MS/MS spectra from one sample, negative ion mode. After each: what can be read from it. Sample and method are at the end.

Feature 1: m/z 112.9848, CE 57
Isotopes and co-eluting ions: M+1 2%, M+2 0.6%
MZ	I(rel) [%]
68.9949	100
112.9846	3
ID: [M-H]- of C2HF3O2, probably Trifluoroacetic acid, O=C(O)C(F)(F)F. Class: Carboxylic acids and derivatives. This scan alone may not settle the call. Estimated probability 0.78. Retention time: 0.3 min.
Peak formulas, by exact mass: 68.9949 CF3- (CO2 lost) | 112.9846 precursor
Structure candidates for C2HF3O2 [M-H]-, most likely first: 0.78 Trifluoroacetic acid, O=C(O)C(F)(F)F | 0.22 other

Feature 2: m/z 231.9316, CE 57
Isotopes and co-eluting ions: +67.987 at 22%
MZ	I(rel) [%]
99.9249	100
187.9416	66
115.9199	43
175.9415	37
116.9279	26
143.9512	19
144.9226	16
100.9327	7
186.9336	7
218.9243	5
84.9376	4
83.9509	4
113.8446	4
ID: Likely inorganic or metal-containing ion. Estimated probability 0.80. Retention time: 0.3 min.

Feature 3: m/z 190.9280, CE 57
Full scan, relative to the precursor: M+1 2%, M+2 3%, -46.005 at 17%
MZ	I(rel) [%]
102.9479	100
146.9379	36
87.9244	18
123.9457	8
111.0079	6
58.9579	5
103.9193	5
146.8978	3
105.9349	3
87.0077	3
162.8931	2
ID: Likely inorganic or metal-containing ion. Estimated probability 0.80. Retention time: 0.3 min.

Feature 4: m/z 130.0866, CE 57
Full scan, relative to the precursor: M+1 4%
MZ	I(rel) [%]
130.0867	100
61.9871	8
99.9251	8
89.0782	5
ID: Best ion formula, uncertain: C6H12NO2-. Retention time: 0.3 min.

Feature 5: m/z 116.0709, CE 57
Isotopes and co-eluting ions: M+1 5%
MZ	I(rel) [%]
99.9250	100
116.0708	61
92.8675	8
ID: The ion is C5H10NO2-. This scan alone may not settle the call. Retention time: 0.4 min.

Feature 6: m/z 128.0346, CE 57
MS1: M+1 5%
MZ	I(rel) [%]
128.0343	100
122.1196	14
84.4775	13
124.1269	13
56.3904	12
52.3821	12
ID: The ion is C5H6NO3-. This scan alone may not settle the call. Retention time: 0.4 min.

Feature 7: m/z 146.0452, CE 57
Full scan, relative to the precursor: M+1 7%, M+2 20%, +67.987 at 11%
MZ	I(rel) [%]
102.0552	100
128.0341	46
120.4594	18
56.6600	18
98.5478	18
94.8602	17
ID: Ion C5H8NO4-, likely [M-H]- of C5H9NO4; structure open. Estimated probability 0.97. Retention time: 0.4 min.
Peak formulas, by exact mass: 102.0552 C4H8NO2- (CO2 lost) | 128.0341 C5H6NO3- (H2O lost)
Structure candidates for C5H9NO4 [M-H]-, most likely first: 0.41 glutamic acid, NC(CCC(=O)O)C(=O)O | 0.11 threo-beta-Methylaspartic acid, CC(C(=O)O)C(N)C(=O)O | 0.03 5-amino-4-hydroxy-5-oxopentanoic acid, NC(=O)C(O)CCC(=O)O (in silico) | 0.45 other

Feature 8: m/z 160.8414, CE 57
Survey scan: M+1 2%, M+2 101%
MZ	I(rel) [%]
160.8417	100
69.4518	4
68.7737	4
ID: Likely inorganic or metal-containing ion. This scan alone may not settle the call. Estimated probability 0.77. Retention time: 0.4 min.

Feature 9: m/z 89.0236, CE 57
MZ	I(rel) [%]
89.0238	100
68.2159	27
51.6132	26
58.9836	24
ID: Best ion formula, uncertain: C3H5O3-. May be an in-source fragment. Retention time: 0.4 min.

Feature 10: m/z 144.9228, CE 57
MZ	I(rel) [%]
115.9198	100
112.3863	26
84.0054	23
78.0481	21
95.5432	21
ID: Likely inorganic or metal-containing ion. This scan alone may not settle the call. Estimated probability 0.78. The spectrum may be mixed. Retention time: 0.4 min.

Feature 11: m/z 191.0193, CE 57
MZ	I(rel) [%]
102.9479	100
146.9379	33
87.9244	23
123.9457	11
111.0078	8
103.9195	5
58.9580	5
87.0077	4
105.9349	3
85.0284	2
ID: The ion is C6H7O7-. Some main peaks are unassigned, so the spectrum may be mixed. The spectrum may be mixed. Retention time: 0.4 min.

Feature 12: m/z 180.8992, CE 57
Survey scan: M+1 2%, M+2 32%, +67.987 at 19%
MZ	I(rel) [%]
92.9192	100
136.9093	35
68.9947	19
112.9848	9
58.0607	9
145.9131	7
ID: Likely inorganic or metal-containing ion. This scan alone may not settle the call. Estimated probability 0.78. Retention time: 0.4 min.

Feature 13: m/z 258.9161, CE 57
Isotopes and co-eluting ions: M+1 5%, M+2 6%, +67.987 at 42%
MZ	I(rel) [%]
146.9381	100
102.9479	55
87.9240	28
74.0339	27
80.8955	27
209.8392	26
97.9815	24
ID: Likely inorganic or metal-containing ion. Estimated probability 0.80. Retention time: 0.4 min.

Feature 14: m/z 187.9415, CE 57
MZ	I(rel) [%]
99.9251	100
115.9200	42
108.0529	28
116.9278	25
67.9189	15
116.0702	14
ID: Likely inorganic or metal-containing ion. Estimated probability 0.80. Retention time: 0.4 min.

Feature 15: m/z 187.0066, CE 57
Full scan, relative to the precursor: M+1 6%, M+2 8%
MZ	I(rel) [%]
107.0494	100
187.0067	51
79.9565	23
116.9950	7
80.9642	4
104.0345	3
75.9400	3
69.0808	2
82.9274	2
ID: [M-H]- of C7H8O4S, probably p-Cresol sulfate, Cc1ccc(OS(=O)(=O)O)cc1. Class: Organic sulfuric acids and derivatives. Estimated probability 0.73. Retention time: 0.4 min.
Peak formulas, by exact mass: 107.0494 C7H7O- (*Oc1ccc(C)cc1) | 187.0067 precursor
Structure candidates for C7H8O4S [M-H]-, most likely first: 0.73 p-Cresol sulfate, Cc1ccc(OS(=O)(=O)O)cc1 | 0.05 o-cresol sulfate, Cc1ccccc1OS(=O)(=O)O | 0.22 other

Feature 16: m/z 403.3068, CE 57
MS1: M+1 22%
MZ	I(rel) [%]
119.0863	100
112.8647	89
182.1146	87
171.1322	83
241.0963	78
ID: Best ion formula, uncertain: C22H43O6-. Some main peaks are unassigned, so the spectrum may be mixed. Retention time: 0.4 min.

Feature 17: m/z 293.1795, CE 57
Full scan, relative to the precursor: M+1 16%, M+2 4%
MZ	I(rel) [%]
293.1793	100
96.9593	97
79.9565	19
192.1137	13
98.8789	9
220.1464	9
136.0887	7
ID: [M-H]- of C14H30O4S; a weak lead is Myristyl sulfate, CCCCCCCCCCCCCCOS(=O)(=O)O or something close to it. Class: Organic sulfuric acids and derivatives. Estimated probability 0.53. Retention time: 0.4 min.
Peak formulas, by exact mass: 96.9593 HO4S- (C14H28 lost) | 293.1793 precursor
Structure candidates for C14H30O4S [M-H]-, most likely first: 0.53 Myristyl sulfate, CCCCCCCCCCCCCCOS(=O)(=O)O | 0.05 sodium-tetradecyl-sulfate, CCCCC(CC)CCC(CC(C)C)OS(=O)(=O)O | 0.03 7-methyltridecyl hydrogen sulfate, CCCCCCC(C)CCCCCCOS(=O)(=O)O | 0.39 other

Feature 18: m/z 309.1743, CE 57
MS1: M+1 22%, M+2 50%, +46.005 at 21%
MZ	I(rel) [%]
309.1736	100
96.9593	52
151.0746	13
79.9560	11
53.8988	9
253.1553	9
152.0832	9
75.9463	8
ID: Best ion formula, uncertain: C14H29O5S-. This ion alone may not settle the call. Estimated probability 0.63. Retention time: 0.4 min.
Peak formulas, by exact mass: 96.9593 HO4S- | 151.0746 C9H11O2- (C5H18O3S lost) | 309.1736 precursor

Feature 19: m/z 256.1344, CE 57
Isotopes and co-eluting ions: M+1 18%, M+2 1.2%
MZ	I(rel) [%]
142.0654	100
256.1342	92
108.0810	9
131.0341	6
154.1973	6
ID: Ion C16H18NO2-, likely [M-H]- of C16H19NO2; structure open. Estimated probability 0.73. Retention time: 0.4 min.
Peak formulas, by exact mass: 108.0810 C7H10N- (C9H8O2 lost) | 142.0654 C10H8N- (C6H10O2 lost) | 256.1342 precursor

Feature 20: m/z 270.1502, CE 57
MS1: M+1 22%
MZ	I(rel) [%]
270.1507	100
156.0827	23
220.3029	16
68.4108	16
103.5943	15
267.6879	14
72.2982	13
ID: Best ion formula, uncertain: C17H20NO2-. This scan alone may not settle the call. Retention time: 0.4 min.

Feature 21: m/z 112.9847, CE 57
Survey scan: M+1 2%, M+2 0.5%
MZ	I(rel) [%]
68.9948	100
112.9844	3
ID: [M-H]- of C2HF3O2, probably Trifluoroacetic acid, O=C(O)C(F)(F)F. Class: Carboxylic acids and derivatives. This scan alone may not settle the call. Estimated probability 0.77. Retention time: 0.4 min.
Peak formulas, by exact mass: 68.9948 CF3- (CO2 lost) | 112.9844 precursor
Structure candidates for C2HF3O2 [M-H]-, most likely first: 0.77 Trifluoroacetic acid, O=C(O)C(F)(F)F | 0.23 other

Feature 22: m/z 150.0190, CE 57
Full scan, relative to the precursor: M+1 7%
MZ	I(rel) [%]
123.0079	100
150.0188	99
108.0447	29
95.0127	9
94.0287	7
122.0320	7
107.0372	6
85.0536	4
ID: Best ion formula, uncertain: C7H4NO3-. Estimated probability 0.52. Retention time: 0.4 min.
Peak formulas, by exact mass: 94.0287 C5H4NO- (C2O2 lost) | 95.0127 C5H3O2- (C2HNO lost) | 150.0188 precursor
Structure candidates for C7H5NO3 [M-H]-, most likely first: 0.07 N-(3,6-dioxocyclohexa-1,4-dien-1-yl)formamide, O=CNC1=CC(=O)C=CC1=O | 0.06 1,3-benzoxazole-4,7-diol, Oc1ccc(O)c2ocnc12 | 0.05 O=CNC1=CC(=O)C(=O)C=C1 (in silico) | 0.03 1,3-benzoxazole-6,7-diol, Oc1ccc2ncoc2c1O | 0.79 other

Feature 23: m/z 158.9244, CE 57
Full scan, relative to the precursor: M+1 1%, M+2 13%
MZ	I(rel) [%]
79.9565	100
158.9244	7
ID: [M-H]- of CH4O3S3, probably (sulfodisulfanyl)methane, CSSS(=O)(=O)O. Estimated probability 0.74. Retention time: 0.4 min.
Structure candidates for CH4O3S3 [M-H]-, most likely first: 0.74 (sulfodisulfanyl)methane, CSSS(=O)(=O)O | 0.26 other

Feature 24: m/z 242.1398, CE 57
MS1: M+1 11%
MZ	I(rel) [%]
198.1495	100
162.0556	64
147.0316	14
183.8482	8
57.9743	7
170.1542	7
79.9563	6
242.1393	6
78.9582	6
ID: Best ion formula, uncertain: C12H20NO4-. Estimated probability 0.56. Retention time: 0.4 min.
Peak formulas, by exact mass: 162.0556 C9H8NO2- (C3H12O2 lost) | 170.1542 C10H20NO- (C2O3 lost) | 198.1495 C11H20NO2- (CO2 lost) | 242.1393 precursor

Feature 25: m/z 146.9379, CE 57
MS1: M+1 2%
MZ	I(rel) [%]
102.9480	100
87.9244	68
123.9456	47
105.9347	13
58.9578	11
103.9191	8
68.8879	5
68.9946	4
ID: Likely iron adduct ion: FeC2H3O4-. Estimated probability 0.96. Retention time: 0.4 min.

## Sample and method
Acquired on: Thermo Q Exactive HF hybrid Orbitrap
Material: bacterial growth medium
Medium: Brain Heart Infusion
Dose: 20 µM
Run type: medium control
This injection: sample source: bacterial growth media; chromatography: HILIC; ACQUITY UPLC BEH Amide (150 x 2.1mm,1.7um)
Data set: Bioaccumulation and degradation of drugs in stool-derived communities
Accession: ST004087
